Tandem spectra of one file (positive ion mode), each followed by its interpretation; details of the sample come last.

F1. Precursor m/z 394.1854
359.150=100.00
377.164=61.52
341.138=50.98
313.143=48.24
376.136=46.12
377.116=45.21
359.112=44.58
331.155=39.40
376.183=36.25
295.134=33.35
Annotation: Precursor loses H2O + NH3 to 359.150. No formula scored well. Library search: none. Eluted at 4.3 min.

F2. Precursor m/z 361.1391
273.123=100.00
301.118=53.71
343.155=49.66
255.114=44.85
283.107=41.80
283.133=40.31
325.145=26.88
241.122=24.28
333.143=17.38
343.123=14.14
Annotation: No formula scored well. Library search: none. Eluted at 4.4 min.

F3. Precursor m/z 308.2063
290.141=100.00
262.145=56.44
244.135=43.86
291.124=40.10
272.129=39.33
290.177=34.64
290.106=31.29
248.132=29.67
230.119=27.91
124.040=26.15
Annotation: Tentative composition C14H30NO6+. The call may need more than this one scan. Eluted at 4.5 min.

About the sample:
Source given for the study: environmental samples
MS platform: Q Exactive
Preparation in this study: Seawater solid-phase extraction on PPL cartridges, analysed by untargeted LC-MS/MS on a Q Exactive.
Material: coastal sea water DOM
Extract: PPL solid-phase extraction
Title: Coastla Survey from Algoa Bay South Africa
